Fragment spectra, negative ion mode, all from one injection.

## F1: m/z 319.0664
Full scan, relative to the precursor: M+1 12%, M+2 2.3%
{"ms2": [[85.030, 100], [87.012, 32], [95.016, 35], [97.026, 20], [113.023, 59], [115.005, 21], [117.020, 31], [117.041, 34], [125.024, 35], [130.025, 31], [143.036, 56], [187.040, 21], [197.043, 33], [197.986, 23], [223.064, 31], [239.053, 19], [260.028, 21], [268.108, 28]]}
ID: Best ion formula, uncertain: C12H15O10-. Much of the strong signal is not assigned to this ion. Observed at 1.6 min. CE 15.

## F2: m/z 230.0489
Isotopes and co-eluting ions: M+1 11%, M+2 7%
{"ms2": [[70.036, 3], [79.958, 4], [106.042, 16], [108.021, 6], [118.030, 3], [122.039, 3], [136.943, 2], [143.118, 3], [148.985, 3], [150.093, 100, "C9H12NO- (SO3 lost)"], [151.041, 3], [151.096, 2], [184.877, 3], [230.049, 13, "precursor"]]}
ID: C9H12NO4S-; most likely C9H13NO4S as [M-H]-. No structure assigned. Class: Organic sulfuric acids and derivatives. Confidence 0.85. Observed at 1.6 min. CE 15.
Structure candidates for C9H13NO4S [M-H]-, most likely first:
CN(C)Cc1cccc(OS(=O)(=O)O)c1 (in silico) (13%)
something else (87%)

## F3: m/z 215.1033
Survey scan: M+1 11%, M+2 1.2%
{"ms2": [[96.960, 27], [107.050, 22, "C7H7O- (C2H8N2O3 lost)"], [116.052, 21, "C8H6N- (CH9NO4 lost)"], [117.045, 27, "C7H5N2- (C2H10O4 lost)"], [123.005, 30], [124.018, 100], [131.083, 27, "C5H11N2O2- (C4H4O2 lost)"], [157.074, 58], [157.078, 80], [173.095, 55, "C7H13N2O3- (C2H2O lost)"], [215.104, 25, "precursor"]]}
ID: [M-H]- of C9H16N2O4; best candidate, uncertain: 2,5-Bis(acetylamino)pentanoic acid, CC(=O)NCCCC(NC(C)=O)C(=O)O. Confidence 0.56. Observed at 1.6 min. CE 15.
Structure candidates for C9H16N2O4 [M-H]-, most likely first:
2,5-Bis(acetylamino)pentanoic acid, CC(=O)NCCCC(NC(C)=O)C(=O)O (56%)
something else (44%)

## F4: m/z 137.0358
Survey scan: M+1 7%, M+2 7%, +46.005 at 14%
{"ms2": [[94.030, 29, "C5H4NO- (HNCO lost)"], [119.024, 100]]}
ID: C6H5N2O2-; most likely C6H6N2O2 as [M-H]-. No structure assigned. A better scan would help confirm this. Confidence 0.79. Observed at 1.7 min. CE 15.
Structure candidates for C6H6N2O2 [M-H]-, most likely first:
1,5-dihydro-1,5-diazocine-2,6-dione, O=C1C=CNC(=O)C=CN1 (6%)
3-oxo-2H-pyridine-2-carboxamide, NC(=O)C1N=CC=CC1=O (4%)
something else (90%)

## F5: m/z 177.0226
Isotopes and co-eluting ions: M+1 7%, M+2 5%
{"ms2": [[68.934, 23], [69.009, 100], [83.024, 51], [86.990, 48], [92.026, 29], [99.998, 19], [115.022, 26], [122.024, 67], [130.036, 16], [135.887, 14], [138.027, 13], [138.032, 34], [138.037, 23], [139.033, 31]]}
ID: No confident formula. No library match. Observed at 1.7 min. CE 15.

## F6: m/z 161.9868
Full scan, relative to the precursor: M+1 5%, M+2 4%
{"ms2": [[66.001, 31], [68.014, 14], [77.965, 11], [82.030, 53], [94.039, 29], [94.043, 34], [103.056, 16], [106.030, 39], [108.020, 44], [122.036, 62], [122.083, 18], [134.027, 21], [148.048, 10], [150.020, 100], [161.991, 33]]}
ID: The ion is C4H4NO4S-. Much of the strong signal is not assigned to this ion. Observed at 1.7 min. CE 15.

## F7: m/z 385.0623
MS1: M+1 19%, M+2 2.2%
{"ms2": [[82.030, 21, "C4H4NO-"], [98.974, 28], [122.035, 15], [149.059, 21], [150.032, 18], [159.031, 17], [163.002, 33], [165.041, 100], [165.994, 15], [181.050, 27], [207.987, 30], [213.052, 27], [219.000, 50], [222.033, 21], [224.056, 24], [230.994, 18], [286.837, 17], [307.045, 23, "C10H7N6O6- (C2H3N2Na lost)"]]}
ID: The ion is C12H10N8NaO6-. Another ion of the same compound would help confirm this. Confidence 0.95. Observed at 1.8 min. CE 15.

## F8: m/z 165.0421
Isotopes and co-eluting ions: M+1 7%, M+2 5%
{"ms2": [[65.997, 3, "C3NO- (C3H5N3O lost)"], [66.902, 1], [80.025, 5, "C3H2N3- (C3H3NO2 lost)"], [91.127, 1], [92.025, 1], [106.028, 2], [107.972, 2], [108.020, 43, "C4H2N3O- (C2H3NO lost)"], [109.020, 3], [109.025, 2], [109.081, 1], [109.117, 1], [110.038, 1], [110.079, 1], [121.026, 1], [122.037, 4, "C5H4N3O- (HNCO lost)"], [147.893, 1], [165.042, 100, "precursor"]]}
ID: [M-H]- of C6H6N4O2; best candidate, uncertain: 1-Methylxanthine, Cn1c(=O)[nH]c2nc[nH]c2c1=O. Confidence 0.54. Observed at 1.8 min. CE 15.
Structure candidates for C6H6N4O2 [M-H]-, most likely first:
1-Methylxanthine, Cn1c(=O)[nH]c2nc[nH]c2c1=O (54%)
3-imino-5-methylpyrrolo[3,4-c]pyrazole-4,6-diol, Cn1c(O)c2c(c1O)C(=N)N=N2 (27%)
something else (19%)

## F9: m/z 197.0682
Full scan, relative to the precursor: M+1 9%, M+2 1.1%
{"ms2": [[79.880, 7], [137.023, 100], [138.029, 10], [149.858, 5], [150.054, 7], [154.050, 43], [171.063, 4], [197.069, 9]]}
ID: C7H9N4O3-; most likely C7H10N4O3 as [M-H]-. No structure assigned. A better scan would help confirm this. Confidence 0.92. Observed at 1.8 min. CE 15.
Structure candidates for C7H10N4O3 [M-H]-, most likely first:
CN(C=O)c1c(N)[nH]c(=O)n(C)c1=O (5%)
CNc1[nH]c(=O)[nH]c(=O)c1N(C)C=O (5%)
6-Amino-5-(N-methylformylamino)-1-methyluracil, CN(C=O)c1c(N)n(C)c(=O)[nH]c1=O (4%)
6-Amino-5-formamido-1,3-dimethyluracil, Cn1c(N)c(NC=O)c(=O)n(C)c1=O (3%)
something else (83%)

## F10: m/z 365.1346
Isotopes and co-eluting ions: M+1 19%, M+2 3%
{"ms2": [[85.029, 16, "C4H5O2-"], [109.029, 37, "C6H5O2-"], [130.067, 100, "C9H8N-"], [131.070, 24], [142.066, 16, "C10H8N-"], [156.081, 23, "C11H10N-"], [158.062, 47, "C10H8NO-"], [160.040, 21, "C9H6NO2-"], [166.067, 17, "C12H8N- (C5H13NO7 lost)"], [173.108, 17, "C11H13N2- (C6H8O7 lost)"], [183.093, 39, "C12H11N2- (C5H10O7 lost)"], [184.095, 17], [188.986, 34], [201.102, 26, "C12H13N2O- (C5H8O6 lost)"], [217.098, 30, "C12H13N2O2- (C5H8O5 lost)"], [227.081, 15, "C13H11N2O2- (C4H10O5 lost)"], [245.093, 88, "C13H13N2O3- (C4H8O4 lost)"], [246.098, 27]]}
ID: Likely Tryptophan 2-C-mannoside, NC(Cc1c(C2OC(CO)C(O)C(O)C2O)[nH]c2ccccc12)C(=O)O or a close isomer (C17H22N2O7, [M-H]-). Confidence 0.73. Observed at 1.9 min. CE 15.
Structure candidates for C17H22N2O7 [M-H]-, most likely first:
Tryptophan 2-C-mannoside, NC(Cc1c(C2OC(CO)C(O)C(O)C2O)[nH]c2ccccc12)C(=O)O (8%)
O=C(O)C1Cc2c([nH]c3ccccc23)C(C(O)C(O)C(O)C(O)CO)N1 (4%)
something else (88%)

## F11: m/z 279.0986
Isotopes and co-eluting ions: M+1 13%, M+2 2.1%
{"ms2": [[79.957, 24], [97.041, 14, "C4H5N2O- (C9H10O4 lost)"], [101.071, 12, "C4H9N2O- (C9H6O4 lost)"], [105.034, 22, "C7H5O- (C6H10N2O4 lost)"], [122.037, 13], [124.007, 77], [126.003, 13], [127.052, 68, "C5H7N2O2- (C8H8O3 lost)"], [128.036, 27, "C5H6NO3- (C8H9NO2 lost)"], [135.046, 16, "C8H7O2- (C5H8N2O3 lost)"], [145.062, 100, "C5H9N2O3- (C8H6O2 lost)"], [146.064, 18], [157.055, 13], [162.032, 14], [200.989, 32], [260.060, 21], [264.982, 24], [268.096, 12]]}
ID: Best ion formula, uncertain: C13H15N2O5-. Confidence 0.54. Observed at 1.9 min. CE 15.
Structure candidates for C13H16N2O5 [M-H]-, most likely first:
5-amino-5-oxo-2-(phenylmethoxycarbonylamino)pentanoic acid, NC(=O)CCC(NC(=O)OCc1ccccc1)C(=O)O (5%)
3-hydroxyphenylacetoylglutamine, NC(=O)CCC(NC(=O)Cc1cccc(O)c1)C(=O)O (5%)
NC(=O)CCC(NC(=O)Cc1ccc(O)cc1)C(=O)O (in silico) (5%)
something else (85%)

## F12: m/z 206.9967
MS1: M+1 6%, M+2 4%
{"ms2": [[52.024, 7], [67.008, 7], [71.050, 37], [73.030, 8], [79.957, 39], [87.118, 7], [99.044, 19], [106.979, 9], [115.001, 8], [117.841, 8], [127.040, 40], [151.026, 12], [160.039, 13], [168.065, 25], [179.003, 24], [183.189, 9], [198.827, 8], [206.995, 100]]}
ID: Best ion formula, uncertain: C6H7O6S-. Observed at 1.9 min. CE 15.

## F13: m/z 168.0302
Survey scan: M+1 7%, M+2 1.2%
{"ms2": [[95.015, 65, "C5H3O2- (C2H3NO2 lost)"], [121.028, 28], [123.049, 70], [124.041, 33, "C6H6NO2- (CO2 lost)"], [148.898, 32], [149.022, 27], [152.013, 100], [168.030, 92, "precursor"]]}
ID: Best ion formula, uncertain: C7H6NO4-. Confidence 0.84. Observed at 2.0 min. CE 15.
Structure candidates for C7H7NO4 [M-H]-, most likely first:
2-Methoxy-5-nitrophenol, COc1ccc([N+](=O)[O-])cc1O (8%)
1-(aminomethyl)-2,5-dioxocyclopent-3-ene-1-carboxylic acid, NCC1(C(=O)O)C(=O)C=CC1=O (5%)
3,4-dihydro-2H-pyrano[3,4-d][1,3]oxazole-6-carboxylic acid, O=C(O)C1=CC2=C(CO1)NCO2 (5%)
something else (82%)

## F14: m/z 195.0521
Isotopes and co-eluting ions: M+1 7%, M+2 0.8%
{"ms2": [[86.980, 6], [93.034, 48], [94.031, 15, "C5H4NO- (C2H3N3O2 lost)"], [120.987, 5], [123.048, 7], [135.043, 5], [137.024, 100], [151.053, 10], [159.184, 8], [180.030, 81], [180.212, 5], [181.032, 25], [195.051, 61, "precursor"]]}
ID: C7H7N4O3-; most likely C7H8N4O3 as [M-H]-. No structure assigned. Confidence 0.92. Observed at 2.0 min. CE 15.
Structure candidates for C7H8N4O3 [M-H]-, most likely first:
1,7-dimethyluric acid, Cn1c(=O)[nH]c2[nH]c(=O)n(C)c2c1=O (37%)
6,8-dihydroxy-3,7-dimethylpurin-2-one, Cn1c(=O)[nH]c(=O)c2c1[nH]c(=O)n2C (7%)
3-hydroxy-1,8-dimethyl-7H-purine-2,6-dione, Cc1nc2c([nH]1)c(=O)n(C)c(=O)n2O (5%)
1,9-dimethyluric acid, Cn1c(=O)[nH]c2c([nH]c(=O)n2C)c1=O (3%)
something else (48%)

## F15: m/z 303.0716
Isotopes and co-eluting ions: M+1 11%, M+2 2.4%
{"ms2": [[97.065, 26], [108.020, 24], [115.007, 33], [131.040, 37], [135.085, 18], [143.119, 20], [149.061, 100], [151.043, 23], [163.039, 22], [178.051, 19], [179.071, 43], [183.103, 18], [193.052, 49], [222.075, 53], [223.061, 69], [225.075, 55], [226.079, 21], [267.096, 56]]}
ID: Best ion formula, uncertain: C12H15O9-. A better scan would help confirm this. Observed at 2.0 min. CE 15.

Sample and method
Instrument: Waters SYNAPT G2-S
